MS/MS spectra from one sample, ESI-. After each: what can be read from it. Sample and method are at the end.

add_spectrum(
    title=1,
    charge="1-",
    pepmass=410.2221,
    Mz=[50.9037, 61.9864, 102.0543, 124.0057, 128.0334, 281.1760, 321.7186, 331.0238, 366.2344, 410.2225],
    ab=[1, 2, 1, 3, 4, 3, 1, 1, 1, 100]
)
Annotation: Losses from the precursor: C5H7NO3 to 281.1760. Fragments with one fitting formula: 102.0543 C4H8NO2-. Formula candidates: C18H38NO5P2-, score 0.13. Retention 9.0 min. Collision energy 30.

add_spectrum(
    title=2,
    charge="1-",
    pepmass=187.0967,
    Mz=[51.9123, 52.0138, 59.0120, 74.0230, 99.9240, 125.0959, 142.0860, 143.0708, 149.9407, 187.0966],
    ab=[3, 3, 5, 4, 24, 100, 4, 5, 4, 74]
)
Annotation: Fragments: 143.0708 C7H11O3-, 125.0959 C8H13O-, 59.0120 C2H3O2-. Tentatively Azelaic acid, O=C(O)CCCCCCCC(=O)O (C9H16O4, [M-H]-). Class: Fatty Acyls. Estimated probability 0.54. Retention 7.8 min. Collision energy 30.
Ranked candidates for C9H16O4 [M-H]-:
Azelaic acid, O=C(O)CCCCCCCC(=O)O: 54%
3-ethylheptanedioic acid, CCC(CCCC(=O)O)CC(=O)O: 6%
3,4-dimethylheptanedioic acid, CC(CCC(=O)O)C(C)CC(=O)O: 5%
other: 35%

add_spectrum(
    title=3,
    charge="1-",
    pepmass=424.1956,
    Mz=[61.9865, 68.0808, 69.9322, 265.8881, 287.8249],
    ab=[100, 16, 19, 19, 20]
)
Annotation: Formula candidates: C21H30NO8-, score 0.09. Retention 10.8 min. Collision energy 30.

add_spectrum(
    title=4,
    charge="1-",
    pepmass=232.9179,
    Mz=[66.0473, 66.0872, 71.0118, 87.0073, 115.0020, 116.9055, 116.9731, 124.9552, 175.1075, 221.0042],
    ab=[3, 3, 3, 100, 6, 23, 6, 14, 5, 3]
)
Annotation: Best ion formula, uncertain: C5H4Cl3O4-. Another ion of the same compound would help confirm this. Estimated probability 0.70. Retention 6.8 min. Collision energy 30.

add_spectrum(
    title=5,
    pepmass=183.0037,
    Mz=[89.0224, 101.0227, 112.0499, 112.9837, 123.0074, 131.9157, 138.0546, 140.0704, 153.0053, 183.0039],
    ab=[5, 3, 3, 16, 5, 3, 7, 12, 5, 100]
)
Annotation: Best ion formula, uncertain: C6H3N2O5-. This scan alone may not settle the call. Retention 9.5 min. Collision energy 30.

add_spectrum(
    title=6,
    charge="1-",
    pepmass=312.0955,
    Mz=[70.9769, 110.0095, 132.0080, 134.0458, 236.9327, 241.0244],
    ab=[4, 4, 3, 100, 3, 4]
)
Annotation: Tentatively Adenosine, Nc1ncnc2c1ncn2C1OC(CO)C(O)C1O or a related isomer (C10H13N5O4, [M+HCOO]-). This scan alone may not settle the call. Estimated probability 0.64. Retention 10.4 min. Collision energy 30.
Ranked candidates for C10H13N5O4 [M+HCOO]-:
Adenosine, Nc1ncnc2c1ncn2C1OC(CO)C(O)C1O: 47%
Nc1ncnc2c1ncn2C(CO)OC(C=O)CO: 4%
Nc1nncc2c1ncn2C1OC(CO)C(O)C1O: 4%
2-(hydroxymethyl)-5-(2-imino-1H-purin-9-yl)oxolane-3,4-diol, N=c1nc2c(c[nH]1)ncn2C1OC(CO)C(O)C1O: 4%
4-(6-aminopurin-9-yl)-2-(hydroxymethyl)oxolane-3,4-diol, Nc1ncnc2c1ncn2C1(O)COC(CO)C1O: 3%
other: 38%

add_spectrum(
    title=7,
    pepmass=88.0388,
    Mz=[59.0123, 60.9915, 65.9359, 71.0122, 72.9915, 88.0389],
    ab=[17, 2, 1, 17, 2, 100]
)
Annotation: Losses from the precursor: NH3 to 71.0122. Formula candidates: C3H6NO2-, score 0.77. The first would be C3H7NO2 as [M-H]-. Under C3H6NO2-: assigned ions: 71.0122 C3H3O2-, 59.0123 C2H3O2-. Retention 9.2 min. Collision energy 30.

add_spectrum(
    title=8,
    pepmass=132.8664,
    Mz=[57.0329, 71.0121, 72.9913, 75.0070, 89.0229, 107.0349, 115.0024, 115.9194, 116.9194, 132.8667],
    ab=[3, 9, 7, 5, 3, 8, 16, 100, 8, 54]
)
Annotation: Unknown. The spectrum may be mixed. Retention 10.4 min. Collision energy 30.

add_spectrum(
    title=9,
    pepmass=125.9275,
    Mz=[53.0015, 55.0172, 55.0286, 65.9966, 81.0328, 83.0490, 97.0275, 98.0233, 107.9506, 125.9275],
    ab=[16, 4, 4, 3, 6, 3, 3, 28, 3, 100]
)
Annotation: No confident match or formula. The spectrum may be mixed. Retention 9.4 min. Collision energy 30.

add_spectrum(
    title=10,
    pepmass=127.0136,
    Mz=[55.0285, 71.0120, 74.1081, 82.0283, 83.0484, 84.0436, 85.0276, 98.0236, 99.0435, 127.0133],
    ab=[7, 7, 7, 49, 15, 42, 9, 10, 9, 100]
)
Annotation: Fragments with one fitting formula: 71.0120 C3H3O2-, 55.0285 C2H3N2-. The spectrum may be mixed. Retention 8.4 min. Collision energy 30.

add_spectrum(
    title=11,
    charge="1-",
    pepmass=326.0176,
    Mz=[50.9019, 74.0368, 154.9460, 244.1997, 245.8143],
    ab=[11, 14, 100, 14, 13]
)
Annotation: Reads as inorganic or metal-containing ion. Estimated probability 0.65. Retention 10.3 min. Collision energy 30.

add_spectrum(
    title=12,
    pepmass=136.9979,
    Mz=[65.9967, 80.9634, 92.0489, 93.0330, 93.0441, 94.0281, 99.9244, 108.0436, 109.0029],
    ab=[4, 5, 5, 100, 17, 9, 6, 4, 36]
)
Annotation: Losses from the precursor: CO to 109.0029. Best ion formula, uncertain: C5HN2O3-. Another ion of the same compound would help confirm this. The spectrum may be mixed. Retention 9.5 min. Collision energy 30.

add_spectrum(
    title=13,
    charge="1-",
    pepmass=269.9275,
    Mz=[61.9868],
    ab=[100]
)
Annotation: Reads as inorganic or metal-containing ion. Estimated probability 0.65. Retention 7.5 min. Collision energy 30.

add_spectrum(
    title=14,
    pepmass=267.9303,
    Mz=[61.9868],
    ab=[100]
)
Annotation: Reads as inorganic or metal-containing ion. Estimated probability 0.65. Retention 7.5 min. Collision energy 30.

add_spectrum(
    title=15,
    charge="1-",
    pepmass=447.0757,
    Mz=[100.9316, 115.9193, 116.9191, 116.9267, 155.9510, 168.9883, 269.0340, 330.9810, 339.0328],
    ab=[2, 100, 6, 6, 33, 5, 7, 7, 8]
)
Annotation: Reads as inorganic or metal-containing ion. Estimated probability 0.80. Retention 10.7 min. Collision energy 30.

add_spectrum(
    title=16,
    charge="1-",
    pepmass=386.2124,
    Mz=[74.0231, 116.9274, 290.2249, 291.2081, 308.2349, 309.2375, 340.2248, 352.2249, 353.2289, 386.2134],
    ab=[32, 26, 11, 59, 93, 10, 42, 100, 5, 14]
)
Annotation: Losses from the precursor: H2S to 352.2249. Fragments with one fitting formula: 74.0231 C2H4NO2-. Possible markers: 74.0231 (glycinate). Formula candidates: C23H32NO2S-, score 0.09. Retention 10.0 min. Collision energy 30.

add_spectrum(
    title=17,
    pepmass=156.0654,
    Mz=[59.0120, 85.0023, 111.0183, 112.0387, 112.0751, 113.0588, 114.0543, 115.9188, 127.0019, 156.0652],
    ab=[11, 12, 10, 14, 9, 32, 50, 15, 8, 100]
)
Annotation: Losses from the precursor: C2H2O to 114.0543, HNCO to 113.0588, CO2 to 112.0751. Main product ions: 114.0543 C5H8NO2-, 113.0588 C6H9O2-, 112.0751 C6H10NO-, 112.0387 C5H6NO2-, 59.0120 C2H3O2-. Tentatively N-acetylproline, CC(=O)N1CCCC1C(=O)O (C7H11NO3, [M-H]-). Estimated probability 0.63. Retention 7.7 min. Collision energy 30.
Ranked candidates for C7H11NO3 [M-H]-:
N-acetylproline, CC(=O)N1CCCC1C(=O)O: 63%
other: 37%

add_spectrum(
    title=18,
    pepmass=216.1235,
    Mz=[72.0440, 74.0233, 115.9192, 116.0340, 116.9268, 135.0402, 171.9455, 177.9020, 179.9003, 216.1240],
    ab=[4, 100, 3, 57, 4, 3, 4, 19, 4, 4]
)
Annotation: Formula candidates: C10H18NO4-, score 0.66. The first would be C10H19NO4 as [M-H]-. Under C10H18NO4-: fragment formulas: 116.0340 C4H6NO3-, 74.0233 C2H4NO2-. Retention 7.7 min. Collision energy 30.

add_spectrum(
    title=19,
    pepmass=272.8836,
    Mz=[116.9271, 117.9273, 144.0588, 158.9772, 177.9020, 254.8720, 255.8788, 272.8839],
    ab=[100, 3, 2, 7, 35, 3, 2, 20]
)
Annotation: Reads as inorganic or metal-containing ion. Estimated probability 0.80. Retention 7.6 min. Collision energy 30.

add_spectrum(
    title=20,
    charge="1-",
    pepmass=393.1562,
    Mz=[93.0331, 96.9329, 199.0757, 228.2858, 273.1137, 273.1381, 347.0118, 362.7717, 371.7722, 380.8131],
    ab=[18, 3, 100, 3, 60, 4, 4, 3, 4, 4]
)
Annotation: Formula candidates: C17H31O6P2-, score 0.39; C21H21N4O4-, score 0.16. Retention 10.3 min. Collision energy 30.

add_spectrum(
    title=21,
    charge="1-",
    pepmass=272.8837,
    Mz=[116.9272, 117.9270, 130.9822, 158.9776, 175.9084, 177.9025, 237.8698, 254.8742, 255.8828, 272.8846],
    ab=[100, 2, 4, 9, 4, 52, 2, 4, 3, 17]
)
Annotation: Reads as inorganic or metal-containing ion. Estimated probability 0.80. Retention 6.2 min. Collision energy 30.

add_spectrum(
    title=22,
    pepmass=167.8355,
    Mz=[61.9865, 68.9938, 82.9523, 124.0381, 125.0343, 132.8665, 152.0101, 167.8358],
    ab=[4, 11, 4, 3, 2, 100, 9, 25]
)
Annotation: Reads as inorganic or metal-containing ion. Estimated probability 0.80. Retention 10.3 min. Collision energy 30.

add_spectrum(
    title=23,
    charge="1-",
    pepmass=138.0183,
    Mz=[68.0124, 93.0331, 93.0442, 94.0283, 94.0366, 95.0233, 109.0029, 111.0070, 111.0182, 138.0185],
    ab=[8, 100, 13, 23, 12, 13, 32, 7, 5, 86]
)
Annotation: Peaks explained: 111.0070 C5H3O3-, 94.0283 C5H4NO-, 68.0124 C3H2NO-. C6H4NO3-; most likely C6H5NO3 as [M-H]-. No structure assigned. The spectrum may be mixed. Retention 10.5 min. Collision energy 30.

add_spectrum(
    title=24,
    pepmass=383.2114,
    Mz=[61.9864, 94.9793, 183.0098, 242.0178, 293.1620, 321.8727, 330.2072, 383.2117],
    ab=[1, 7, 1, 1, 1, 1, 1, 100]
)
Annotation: Formula candidates: C18H31N4O3S-, score 0.15. Retention 10.8 min. Collision energy 30.

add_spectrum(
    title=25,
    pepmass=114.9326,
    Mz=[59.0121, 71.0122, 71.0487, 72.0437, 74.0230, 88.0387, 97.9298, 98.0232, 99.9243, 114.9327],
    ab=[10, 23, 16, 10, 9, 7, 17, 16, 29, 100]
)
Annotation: No annotation. The spectrum may be mixed. Retention 10.7 min. Collision energy 30.

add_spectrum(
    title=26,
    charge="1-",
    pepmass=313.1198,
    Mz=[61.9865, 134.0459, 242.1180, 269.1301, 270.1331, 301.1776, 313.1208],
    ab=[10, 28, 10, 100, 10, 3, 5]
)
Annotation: Losses from the precursor: CO2 to 269.1301. Best ion formula, uncertain: C17H17N2O4-. This scan alone may not settle the call. Estimated probability 0.80. Retention 9.4 min. Collision energy 30.

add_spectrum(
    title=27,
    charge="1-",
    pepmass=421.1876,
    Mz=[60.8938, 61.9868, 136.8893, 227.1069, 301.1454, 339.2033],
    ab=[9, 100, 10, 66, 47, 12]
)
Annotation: Formula candidates: C21H30N2O5P-, score 0.19. Retention 10.8 min. Collision energy 30.

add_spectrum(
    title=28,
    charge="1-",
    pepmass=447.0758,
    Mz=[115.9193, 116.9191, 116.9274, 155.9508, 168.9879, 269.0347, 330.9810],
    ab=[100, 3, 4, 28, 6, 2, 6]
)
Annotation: Reads as inorganic or metal-containing ion. Estimated probability 0.80. Retention 9.9 min. Collision energy 30.

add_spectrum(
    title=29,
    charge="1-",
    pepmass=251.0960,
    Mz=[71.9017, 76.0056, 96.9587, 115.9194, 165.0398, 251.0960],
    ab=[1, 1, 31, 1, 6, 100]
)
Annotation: C10H19O5S-; most likely C10H20O5S as [M-H]-. No structure assigned. Class: Organic sulfonic acids and derivatives. This scan alone may not settle the call. Estimated probability 0.91. Retention 10.7 min. Collision energy 30.
Ranked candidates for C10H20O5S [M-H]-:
2-octoxy-2-oxoethanesulfonic acid, CCCCCCCCOC(=O)CS(=O)(=O)O: 42%
2-(6-methylheptoxy)-2-oxoethanesulfonic acid, CC(C)CCCCCOC(=O)CS(=O)(=O)O: 5%
CCCCC(CC)COC(=O)CS(=O)(=O)O (in silico): 5%
other: 48%

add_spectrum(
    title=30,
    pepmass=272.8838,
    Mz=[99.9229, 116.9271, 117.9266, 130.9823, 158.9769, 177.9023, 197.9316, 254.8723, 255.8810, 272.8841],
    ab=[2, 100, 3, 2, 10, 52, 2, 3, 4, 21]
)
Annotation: Reads as inorganic or metal-containing ion. Estimated probability 0.80. Retention 7.2 min. Collision energy 30.

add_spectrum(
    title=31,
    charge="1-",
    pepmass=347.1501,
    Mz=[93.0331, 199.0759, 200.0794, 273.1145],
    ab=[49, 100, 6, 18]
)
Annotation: Formula candidates: C20H19N4O2-, score 0.42. Retention 10.3 min. Collision energy 30.

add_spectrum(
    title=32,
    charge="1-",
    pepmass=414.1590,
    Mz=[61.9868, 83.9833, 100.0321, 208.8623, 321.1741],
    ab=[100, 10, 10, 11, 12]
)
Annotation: Formula candidates: C15H28NO12-, score 0.47. Retention 10.8 min. Collision energy 30.

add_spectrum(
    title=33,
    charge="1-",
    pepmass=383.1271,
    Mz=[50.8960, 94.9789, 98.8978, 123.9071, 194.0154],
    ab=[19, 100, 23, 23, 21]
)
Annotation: Formula candidates: C22H20FO5-, score 0.08. Retention 10.7 min. Collision energy 30.

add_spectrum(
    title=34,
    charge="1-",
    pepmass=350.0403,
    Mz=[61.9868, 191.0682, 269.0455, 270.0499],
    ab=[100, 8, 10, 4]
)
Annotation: Formula candidates: C15H13NO7P-, score 0.21. Retention 9.1 min. Collision energy 30.

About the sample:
Organism: Mus musculus
MS platform: Thermo Q Exactive Orbitrap
Sample metadata: material: kidney; treatment: unilateral ischemia-reperfusion (UIR); method: negative mode; time: day 21 after surgery; strain: C57BL/6; surgery: UIR
Dataset: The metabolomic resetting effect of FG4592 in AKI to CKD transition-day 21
